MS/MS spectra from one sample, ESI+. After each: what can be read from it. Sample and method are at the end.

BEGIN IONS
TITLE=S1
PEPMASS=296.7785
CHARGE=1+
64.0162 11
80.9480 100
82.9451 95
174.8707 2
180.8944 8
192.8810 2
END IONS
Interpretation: Reads as inorganic or metal-containing ion. Confidence 0.80. It comes off at 19 s.

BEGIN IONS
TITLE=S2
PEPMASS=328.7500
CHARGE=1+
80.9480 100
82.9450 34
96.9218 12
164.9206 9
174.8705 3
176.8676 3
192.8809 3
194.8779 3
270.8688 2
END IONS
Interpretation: Reads as inorganic or metal-containing ion. Confidence 0.80. It comes off at 19 s.

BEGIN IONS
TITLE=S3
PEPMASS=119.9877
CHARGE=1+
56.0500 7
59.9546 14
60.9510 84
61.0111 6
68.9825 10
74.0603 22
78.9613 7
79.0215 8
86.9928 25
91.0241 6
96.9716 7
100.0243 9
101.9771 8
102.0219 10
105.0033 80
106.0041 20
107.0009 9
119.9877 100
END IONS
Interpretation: Unknown. It comes off at 19 s.

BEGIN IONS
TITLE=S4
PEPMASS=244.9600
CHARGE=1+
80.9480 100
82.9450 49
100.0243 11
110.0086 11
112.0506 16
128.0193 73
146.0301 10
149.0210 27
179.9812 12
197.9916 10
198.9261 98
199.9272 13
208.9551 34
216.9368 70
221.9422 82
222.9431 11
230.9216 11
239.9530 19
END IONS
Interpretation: Reads as inorganic or metal-containing ion. Confidence 0.80. It comes off at 20 s.

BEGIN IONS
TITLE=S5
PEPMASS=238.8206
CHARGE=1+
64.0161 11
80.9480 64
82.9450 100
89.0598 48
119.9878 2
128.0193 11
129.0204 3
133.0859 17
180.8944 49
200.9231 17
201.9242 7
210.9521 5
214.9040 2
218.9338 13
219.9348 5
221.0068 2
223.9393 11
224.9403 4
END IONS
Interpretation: Reads as inorganic or metal-containing ion. Confidence 0.80. It comes off at 20 s.

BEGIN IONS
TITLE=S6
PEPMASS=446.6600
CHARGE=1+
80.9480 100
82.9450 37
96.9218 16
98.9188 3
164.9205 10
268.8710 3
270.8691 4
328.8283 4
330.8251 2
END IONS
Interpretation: Reads as inorganic or metal-containing ion. Confidence 0.80. It comes off at 20 s.

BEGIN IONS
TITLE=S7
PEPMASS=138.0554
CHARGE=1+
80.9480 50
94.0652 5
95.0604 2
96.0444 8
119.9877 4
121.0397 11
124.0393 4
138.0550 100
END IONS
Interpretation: Best ion formula, uncertain: C7H8NO2+. It comes off at 20 s.

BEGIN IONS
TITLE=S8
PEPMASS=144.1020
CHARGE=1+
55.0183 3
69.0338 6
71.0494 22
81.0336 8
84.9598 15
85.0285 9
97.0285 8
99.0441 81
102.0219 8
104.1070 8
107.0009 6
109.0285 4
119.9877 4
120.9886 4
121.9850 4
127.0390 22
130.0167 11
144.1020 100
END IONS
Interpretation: Best ion formula, uncertain: C7H14NO2+. Confidence 0.80. It comes off at 20 s.
Assigned peaks: m/z 55.0183 C3H3O+ loss of C4H11NO; m/z 69.0338 C4H5O+ loss of C3H9NO; m/z 71.0494 C4H7O+ loss of C3H7NO; m/z 81.0336 C5H5O+ loss of C2H9NO; m/z 85.0285 C4H5O2+ loss of C3H9N; m/z 99.0441 C5H7O2+ loss of C2H7N; m/z 144.1020 C7H14NO2+ precursor

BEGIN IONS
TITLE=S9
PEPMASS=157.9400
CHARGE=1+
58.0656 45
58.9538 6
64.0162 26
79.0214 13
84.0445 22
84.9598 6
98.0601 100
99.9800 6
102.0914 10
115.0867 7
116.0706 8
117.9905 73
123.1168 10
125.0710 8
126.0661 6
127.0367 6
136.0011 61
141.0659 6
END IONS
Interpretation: Unknown. It comes off at 21 s.

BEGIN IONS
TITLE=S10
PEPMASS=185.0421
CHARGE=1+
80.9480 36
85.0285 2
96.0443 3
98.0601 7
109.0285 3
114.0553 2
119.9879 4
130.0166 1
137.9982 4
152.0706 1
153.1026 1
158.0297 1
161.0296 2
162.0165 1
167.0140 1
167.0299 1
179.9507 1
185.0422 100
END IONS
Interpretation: Best ion formula, uncertain: C6H10NaO5+. This scan alone may not settle the call. It comes off at 21 s.

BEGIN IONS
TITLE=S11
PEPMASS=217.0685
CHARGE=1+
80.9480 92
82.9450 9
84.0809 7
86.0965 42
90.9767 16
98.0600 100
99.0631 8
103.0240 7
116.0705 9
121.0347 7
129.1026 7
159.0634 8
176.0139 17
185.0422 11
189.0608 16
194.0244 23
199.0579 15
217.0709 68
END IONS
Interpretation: Neutral losses: H2O to 199.0579, CH4O to 185.0422. It comes off at 22 s.

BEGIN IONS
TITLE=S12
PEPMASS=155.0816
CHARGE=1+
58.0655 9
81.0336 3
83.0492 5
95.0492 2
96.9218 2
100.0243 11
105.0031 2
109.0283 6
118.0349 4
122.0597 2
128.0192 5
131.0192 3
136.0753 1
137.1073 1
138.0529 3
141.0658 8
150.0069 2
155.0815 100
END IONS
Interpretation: Best ion formula, uncertain: C7H11N2O2+. It comes off at 22 s.

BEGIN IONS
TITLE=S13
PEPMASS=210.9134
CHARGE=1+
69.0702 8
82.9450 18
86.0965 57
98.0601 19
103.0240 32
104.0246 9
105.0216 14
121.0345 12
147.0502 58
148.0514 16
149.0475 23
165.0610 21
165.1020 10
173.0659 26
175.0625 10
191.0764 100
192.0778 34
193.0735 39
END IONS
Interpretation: Reads as inorganic or metal-containing ion. This scan alone may not settle the call. Confidence 0.78. It comes off at 22 s.

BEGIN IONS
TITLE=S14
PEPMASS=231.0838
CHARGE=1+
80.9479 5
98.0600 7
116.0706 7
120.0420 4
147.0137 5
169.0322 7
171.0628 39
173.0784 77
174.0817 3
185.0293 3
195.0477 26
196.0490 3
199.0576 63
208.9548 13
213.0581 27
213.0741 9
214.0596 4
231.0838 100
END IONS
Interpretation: Best ion formula, uncertain: C8H16NaO6+. This scan alone may not settle the call. Confidence 0.86. It comes off at 22 s.
Assigned peaks: m/z 171.0628 C6H12NaO4+ loss of C2H4O2; m/z 173.0784 C6H14NaO4+ loss of C2H2O2; m/z 199.0576 C7H12NaO5+ loss of CH4O; m/z 213.0741 C8H14NaO5+ loss of H2O; m/z 231.0838 C8H16NaO6+ precursor

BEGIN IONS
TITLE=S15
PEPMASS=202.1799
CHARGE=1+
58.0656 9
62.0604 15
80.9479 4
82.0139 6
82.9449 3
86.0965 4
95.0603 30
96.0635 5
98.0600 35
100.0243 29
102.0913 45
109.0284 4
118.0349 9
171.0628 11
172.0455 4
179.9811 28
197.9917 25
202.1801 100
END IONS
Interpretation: Tentatively 4-Hydroxy-1-(2-hydroxyethyl)-2,2,6,6-tetramethylpiperidine, CC1(C)CC(O)CC(C)(C)N1CCO or a related isomer (C11H23NO2, [M+H]+). It comes off at 22 s.

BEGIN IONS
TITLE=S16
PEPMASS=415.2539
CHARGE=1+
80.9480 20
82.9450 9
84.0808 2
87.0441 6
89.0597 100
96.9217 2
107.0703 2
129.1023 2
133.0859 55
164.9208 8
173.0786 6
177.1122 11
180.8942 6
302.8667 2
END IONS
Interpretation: Tentatively Nonaethylene glycol, OCCOCCOCCOCCOCCOCCOCCOCCOCCO (C18H38O10, [M+H]+). Likely class: Organooxygen compounds. Confidence 0.64. It comes off at 23 s.
Assigned peaks: m/z 87.0441 C4H7O2+; m/z 89.0597 C4H9O2+; m/z 177.1122 C8H17O4+
Possible structures for C18H38O10 [M+H]+ (probability): Nonaethylene glycol, OCCOCCOCCOCCOCCOCCOCCOCCOCCO, p=0.64; none of these, p=0.36

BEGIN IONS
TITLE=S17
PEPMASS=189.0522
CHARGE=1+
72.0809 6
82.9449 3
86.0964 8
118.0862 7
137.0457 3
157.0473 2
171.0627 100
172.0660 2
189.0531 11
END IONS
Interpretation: Best ion formula, uncertain: C6H14KO4+. Another ion of the same compound would help confirm this. It comes off at 23 s.

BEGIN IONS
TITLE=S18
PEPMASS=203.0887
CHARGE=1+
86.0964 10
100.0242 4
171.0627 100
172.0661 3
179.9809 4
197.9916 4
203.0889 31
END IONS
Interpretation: Neutral losses: CH4O to 171.0627. It comes off at 25 s.

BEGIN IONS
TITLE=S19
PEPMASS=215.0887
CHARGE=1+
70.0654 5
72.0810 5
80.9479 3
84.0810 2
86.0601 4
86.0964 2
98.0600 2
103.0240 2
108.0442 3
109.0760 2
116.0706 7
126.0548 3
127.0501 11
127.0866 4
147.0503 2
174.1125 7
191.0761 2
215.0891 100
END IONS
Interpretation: Small ions: 109.0760 C6H9N2+, 98.0600 C5H8NO+, 86.0601 C4H8NO+, 84.0810 C5H10N+, 72.0810 C4H10N+, 70.0654 C4H8N+. Possible markers: 84.0810 (lysine or pipecolate immonium), 70.0654 (proline immonium). It comes off at 26 s.

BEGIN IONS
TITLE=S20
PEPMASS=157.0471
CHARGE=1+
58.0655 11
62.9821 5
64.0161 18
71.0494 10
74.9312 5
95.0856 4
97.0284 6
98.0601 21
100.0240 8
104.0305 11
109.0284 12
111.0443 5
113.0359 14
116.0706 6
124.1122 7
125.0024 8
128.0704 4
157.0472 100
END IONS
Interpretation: Small ions: 71.0494 C4H7O+. It comes off at 26 s.

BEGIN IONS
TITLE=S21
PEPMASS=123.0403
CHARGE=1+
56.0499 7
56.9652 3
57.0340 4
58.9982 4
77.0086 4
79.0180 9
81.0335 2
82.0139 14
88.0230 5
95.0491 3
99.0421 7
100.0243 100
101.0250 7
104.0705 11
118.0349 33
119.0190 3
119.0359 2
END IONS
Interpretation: Reads as magnesium adduct ion (MgC4H7N2O+). Confidence 0.92. It comes off at 27 s.

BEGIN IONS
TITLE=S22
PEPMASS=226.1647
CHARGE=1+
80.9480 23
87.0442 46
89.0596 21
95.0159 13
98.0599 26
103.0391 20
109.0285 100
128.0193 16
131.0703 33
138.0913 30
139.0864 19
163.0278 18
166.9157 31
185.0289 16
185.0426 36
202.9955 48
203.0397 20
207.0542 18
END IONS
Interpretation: Composition C9H24NO5+; not identified further. This scan alone may not settle the call. It comes off at 27 s.

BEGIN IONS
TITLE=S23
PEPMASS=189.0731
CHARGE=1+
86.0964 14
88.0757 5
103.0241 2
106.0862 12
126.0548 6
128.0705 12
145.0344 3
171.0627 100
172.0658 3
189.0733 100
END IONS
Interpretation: Neutral losses: H2O to 171.0627. It comes off at 28 s.

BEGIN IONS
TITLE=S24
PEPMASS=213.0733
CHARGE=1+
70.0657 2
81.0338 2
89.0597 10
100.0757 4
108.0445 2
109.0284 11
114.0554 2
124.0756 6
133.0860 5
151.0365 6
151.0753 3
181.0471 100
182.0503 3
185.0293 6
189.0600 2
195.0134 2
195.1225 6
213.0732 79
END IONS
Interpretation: Best ion formula, uncertain: C8H14NaO5+. Confidence 0.71. It comes off at 28 s.
Assigned peaks: m/z 89.0597 C4H9O2+; m/z 109.0284 C6H5O2+; m/z 151.0365 C6H8NaO3+ loss of C2H6O2; m/z 181.0471 C7H10NaO4+ loss of CH4O; m/z 213.0732 C8H14NaO5+ precursor

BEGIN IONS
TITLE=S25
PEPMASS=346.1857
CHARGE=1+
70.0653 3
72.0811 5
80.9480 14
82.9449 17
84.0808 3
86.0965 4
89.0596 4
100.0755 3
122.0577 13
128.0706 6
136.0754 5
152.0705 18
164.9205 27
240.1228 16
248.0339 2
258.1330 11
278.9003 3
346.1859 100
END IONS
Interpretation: Small ions: 89.0596 C4H9O2+, 86.0965 C5H12N+, 84.0808 C5H10N+, 72.0811 C4H10N+, 70.0653 C4H8N+. Possible markers: 86.0965 (leucine or isoleucine immonium). It comes off at 29 s.

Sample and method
Source given for the study: environmental samples
Instrument: Q Exactive
Preparation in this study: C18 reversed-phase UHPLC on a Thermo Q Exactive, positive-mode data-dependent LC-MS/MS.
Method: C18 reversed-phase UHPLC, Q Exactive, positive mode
Title: EMP 500 Metabolomics
Repository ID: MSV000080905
